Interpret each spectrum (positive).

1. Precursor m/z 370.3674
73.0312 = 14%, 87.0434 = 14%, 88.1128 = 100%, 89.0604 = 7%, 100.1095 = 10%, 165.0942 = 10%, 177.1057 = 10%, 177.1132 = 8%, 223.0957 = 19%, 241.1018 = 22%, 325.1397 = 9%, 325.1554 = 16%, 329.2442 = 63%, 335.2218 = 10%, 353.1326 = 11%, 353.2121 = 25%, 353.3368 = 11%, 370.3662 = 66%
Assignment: Tentative composition C23H48NO2+. It comes off at 3.0 min.

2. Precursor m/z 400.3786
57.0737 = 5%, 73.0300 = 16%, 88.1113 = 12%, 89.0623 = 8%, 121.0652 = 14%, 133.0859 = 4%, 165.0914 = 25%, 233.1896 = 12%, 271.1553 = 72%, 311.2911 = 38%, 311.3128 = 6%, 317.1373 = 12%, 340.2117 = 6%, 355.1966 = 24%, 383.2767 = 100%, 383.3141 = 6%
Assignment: Small ions: 121.0652 C8H9O+, 88.1113 C5H14N+. It comes off at 3.1 min.

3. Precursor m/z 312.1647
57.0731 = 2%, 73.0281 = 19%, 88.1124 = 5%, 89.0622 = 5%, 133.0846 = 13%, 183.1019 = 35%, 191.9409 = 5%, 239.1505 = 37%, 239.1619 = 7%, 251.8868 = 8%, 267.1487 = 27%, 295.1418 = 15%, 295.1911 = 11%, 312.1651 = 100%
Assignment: Small ions: 88.1124 C5H14N+, 73.0281 C3H5O2+. It comes off at 3.5 min.

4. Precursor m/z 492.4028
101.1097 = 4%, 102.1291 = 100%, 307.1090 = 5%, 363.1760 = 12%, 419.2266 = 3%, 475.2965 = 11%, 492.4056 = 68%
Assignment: Tentative composition C28H55NNaO4+. This ion alone may not settle the call. It comes off at 3.5 min.

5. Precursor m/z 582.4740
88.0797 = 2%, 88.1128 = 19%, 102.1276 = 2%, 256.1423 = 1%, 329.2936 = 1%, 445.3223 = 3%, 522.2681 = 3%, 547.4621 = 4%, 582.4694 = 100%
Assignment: Small ions: 102.1276 C6H16N+, 88.1128 C5H14N+. It comes off at 3.8 min.

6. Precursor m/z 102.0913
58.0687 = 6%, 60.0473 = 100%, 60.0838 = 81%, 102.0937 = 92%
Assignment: Tentative composition C5H12NO+. It comes off at 3.8 min.

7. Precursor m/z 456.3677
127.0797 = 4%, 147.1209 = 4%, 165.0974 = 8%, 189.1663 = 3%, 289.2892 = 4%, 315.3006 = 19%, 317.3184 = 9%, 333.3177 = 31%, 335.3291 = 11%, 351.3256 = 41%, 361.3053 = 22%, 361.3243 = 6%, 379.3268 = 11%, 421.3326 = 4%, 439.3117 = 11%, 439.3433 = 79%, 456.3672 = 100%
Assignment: Losses from the precursor: NH3 to 439.3433. The ion is C26H50NO5+. This scan alone may not settle the call. It comes off at 4.0 min.

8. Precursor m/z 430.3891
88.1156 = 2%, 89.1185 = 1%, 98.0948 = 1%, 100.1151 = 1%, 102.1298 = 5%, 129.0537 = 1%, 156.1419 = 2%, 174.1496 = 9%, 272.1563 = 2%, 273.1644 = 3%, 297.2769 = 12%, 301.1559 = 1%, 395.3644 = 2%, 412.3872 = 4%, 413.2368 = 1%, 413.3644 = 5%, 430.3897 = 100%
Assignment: Losses from the precursor: NH3 to 413.3644. Tentative composition C25H52NO4+. This scan alone may not settle the call. It comes off at 4.1 min.

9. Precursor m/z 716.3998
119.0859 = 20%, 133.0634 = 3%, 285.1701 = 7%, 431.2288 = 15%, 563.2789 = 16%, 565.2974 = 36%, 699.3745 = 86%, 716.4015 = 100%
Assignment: Losses from the precursor: NH3 to 699.3745. Small ions: 119.0859 C9H11+. It comes off at 4.2 min.

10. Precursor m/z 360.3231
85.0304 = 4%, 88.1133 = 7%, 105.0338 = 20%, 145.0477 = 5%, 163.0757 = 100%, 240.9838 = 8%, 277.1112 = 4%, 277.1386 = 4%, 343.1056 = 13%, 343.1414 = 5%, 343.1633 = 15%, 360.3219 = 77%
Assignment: The ion is C22H43NNaO+. This ion alone may not settle the call. It comes off at 4.2 min.

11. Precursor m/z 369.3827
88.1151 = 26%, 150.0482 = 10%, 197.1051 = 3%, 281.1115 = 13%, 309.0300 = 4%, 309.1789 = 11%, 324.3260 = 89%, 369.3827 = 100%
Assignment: Losses from the precursor: C2H7N to 324.3260. C23H49N2O+; most likely C23H48N2O as [M+H]+. No structure assigned. It comes off at 4.3 min.
Possible structures for C23H48N2O [M+H]+ (probability): Stearamidopropyl dimethylamine, CCCCCCCCCCCCCCCCCC(=O)NCCCN(C)C (0.46) | N-[3-(dimethylamino)propyl]-16-methylheptadecanamide, CC(C)CCCCCCCCCCCCCCC(=O)NCCCN(C)C (0.26) | N-[1-(dimethylamino)propan-2-yl]octadecanamide, CCCCCCCCCCCCCCCCCC(=O)NC(C)CN(C)C (0.07) | something else (0.21)

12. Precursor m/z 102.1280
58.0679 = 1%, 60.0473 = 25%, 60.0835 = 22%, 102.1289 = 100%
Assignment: Tentative composition C6H16N+. It comes off at 4.3 min.

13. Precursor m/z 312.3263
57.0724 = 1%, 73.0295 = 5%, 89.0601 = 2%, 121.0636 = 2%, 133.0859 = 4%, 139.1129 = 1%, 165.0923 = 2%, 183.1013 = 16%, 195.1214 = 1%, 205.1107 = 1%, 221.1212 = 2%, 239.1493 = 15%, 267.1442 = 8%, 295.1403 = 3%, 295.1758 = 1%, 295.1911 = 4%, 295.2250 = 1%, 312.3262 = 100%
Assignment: Small ions: 89.0601 C4H9O2+. It comes off at 4.4 min.

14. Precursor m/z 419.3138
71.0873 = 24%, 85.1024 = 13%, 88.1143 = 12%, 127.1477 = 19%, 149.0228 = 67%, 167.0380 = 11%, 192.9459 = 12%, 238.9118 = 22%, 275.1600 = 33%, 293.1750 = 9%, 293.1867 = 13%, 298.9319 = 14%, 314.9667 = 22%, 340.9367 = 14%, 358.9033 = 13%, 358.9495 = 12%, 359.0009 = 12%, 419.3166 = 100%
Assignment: The ion is C26H43O4+. It comes off at 4.4 min.

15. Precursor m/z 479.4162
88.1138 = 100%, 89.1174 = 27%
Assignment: Tentative composition C27H56N2NaO3+. This ion alone may not settle the call. It comes off at 4.5 min.

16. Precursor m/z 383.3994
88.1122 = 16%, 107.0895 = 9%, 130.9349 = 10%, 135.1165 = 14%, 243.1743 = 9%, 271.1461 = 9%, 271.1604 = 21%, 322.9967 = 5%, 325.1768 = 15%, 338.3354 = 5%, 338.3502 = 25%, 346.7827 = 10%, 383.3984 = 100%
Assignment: Tentative composition C24H51N2O+. This scan alone may not settle the call. It comes off at 4.5 min.

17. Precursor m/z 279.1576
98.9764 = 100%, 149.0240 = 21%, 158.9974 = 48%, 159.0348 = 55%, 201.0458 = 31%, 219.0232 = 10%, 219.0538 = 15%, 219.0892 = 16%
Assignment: Likely calcium adduct ion: CaC10H27N2O4+. It comes off at 4.5 min.

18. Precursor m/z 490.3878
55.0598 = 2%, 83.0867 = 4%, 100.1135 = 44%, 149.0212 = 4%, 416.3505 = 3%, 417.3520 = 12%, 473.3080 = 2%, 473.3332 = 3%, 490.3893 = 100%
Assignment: The ion is C30H52NO4+. This scan alone may not settle the call. It comes off at 4.6 min.

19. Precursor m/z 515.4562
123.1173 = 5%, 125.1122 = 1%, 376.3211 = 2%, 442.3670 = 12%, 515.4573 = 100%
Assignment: Tentative composition C33H59N2O2+. Likely class: Benzene and substituted derivatives. It comes off at 4.6 min.
Possible structures for C33H58N2O2 [M+H]+ (probability): 3-(docosanoylamino)-N,N-diethylbenzamide, CCCCCCCCCCCCCCCCCCCCCC(=O)Nc1cccc(C(=O)N(CC)CC)c1 (0.22) | N-tert-butyl-3-(docosanoylamino)benzamide, CCCCCCCCCCCCCCCCCCCCCC(=O)Nc1cccc(C(=O)NC(C)(C)C)c1 (0.05) | N-butyl-3-(docosanoylamino)benzamide, CCCCCCCCCCCCCCCCCCCCCC(=O)Nc1cccc(C(=O)NCCCC)c1 (0.05) | 4-(docosanoylamino)-N,N-diethylbenzamide, CCCCCCCCCCCCCCCCCCCCCC(=O)Nc1ccc(C(=O)N(CC)CC)cc1 (0.04) | N-butan-2-yl-3-(docosanoylamino)benzamide, CCCCCCCCCCCCCCCCCCCCCC(=O)Nc1cccc(C(=O)NC(C)CC)c1 (0.04) | something else (0.60)

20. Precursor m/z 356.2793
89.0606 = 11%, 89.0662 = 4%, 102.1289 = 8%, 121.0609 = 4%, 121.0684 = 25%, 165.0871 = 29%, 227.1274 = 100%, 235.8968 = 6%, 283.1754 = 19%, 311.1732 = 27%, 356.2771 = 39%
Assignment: Tentative composition C20H38NO4+. This scan alone may not settle the call. It comes off at 4.6 min.

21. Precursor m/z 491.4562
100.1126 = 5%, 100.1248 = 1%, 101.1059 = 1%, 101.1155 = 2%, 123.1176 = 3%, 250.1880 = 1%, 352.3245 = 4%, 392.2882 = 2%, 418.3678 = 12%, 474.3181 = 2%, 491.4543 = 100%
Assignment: [M+H]+ of C31H58N2O2; a weak lead is CCCCCCCCCCCCCCCCCCC1CC(=O)N(C2CC(C)(C)NC(C)(C)C2)C1=O or something close to it. It comes off at 4.6 min.
Possible structures for C31H58N2O2 [M+H]+ (probability): CCCCCCCCCCCCCCCCCCC1CC(=O)N(C2CC(C)(C)NC(C)(C)C2)C1=O (0.67) | something else (0.33)

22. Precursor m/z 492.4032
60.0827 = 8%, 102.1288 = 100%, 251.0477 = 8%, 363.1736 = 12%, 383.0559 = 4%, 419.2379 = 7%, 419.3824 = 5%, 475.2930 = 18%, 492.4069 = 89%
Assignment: Tentative composition C30H54NO4+. This scan alone may not settle the call. It comes off at 4.7 min.

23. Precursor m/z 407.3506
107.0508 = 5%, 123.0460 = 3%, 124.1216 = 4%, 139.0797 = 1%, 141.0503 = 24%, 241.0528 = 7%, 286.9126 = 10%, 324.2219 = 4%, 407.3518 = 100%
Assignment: Tentative composition C26H47O3+. This scan alone may not settle the call. It comes off at 4.7 min.

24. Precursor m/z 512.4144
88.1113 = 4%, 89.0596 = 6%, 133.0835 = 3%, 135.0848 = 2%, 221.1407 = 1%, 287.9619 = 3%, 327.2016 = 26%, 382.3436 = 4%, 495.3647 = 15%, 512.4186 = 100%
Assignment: [M+NH4]+ of C26H54O8; a weak lead is Dodecylheptaglycol, CCCCCCCCCCCCOCCOCCOCCOCCOCCOCCOCCO or something close to it. It comes off at 4.7 min.
Possible structures for C26H54O8 [M+NH4]+ (probability): Dodecylheptaglycol, CCCCCCCCCCCCOCCOCCOCCOCCOCCOCCOCCO (0.59) | something else (0.41)

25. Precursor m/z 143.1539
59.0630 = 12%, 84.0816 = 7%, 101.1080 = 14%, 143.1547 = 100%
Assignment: Losses from the precursor: C3H6 to 101.1080, C3H9N to 84.0816. C8H19N2+; most likely C8H18N2 as [M+H]+. No structure assigned. Likely class: Organonitrogen compounds. It comes off at 4.8 min.
Possible structures for C8H18N2 [M+H]+ (probability): N,N'-di(propan-2-yl)ethene-1,2-diamine, CC(C)NC=CNC(C)C (0.06) | N,N'-di(propan-2-yl)ethanimidamide, CC(=NC(C)C)NC(C)C (0.06) | something else (0.88)

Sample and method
Organism: Homo sapiens
Method: QTOF positive mode
Treatment: one hour after acute exercise
Material: subcutaneous adipose tissue
Project: Metabolomics Workbench ST000777 - GNPS - Metabolic Adaptations to Chronic and Acute Exercise in Overweight Adults (ATX-Study) preliminary data
Tags: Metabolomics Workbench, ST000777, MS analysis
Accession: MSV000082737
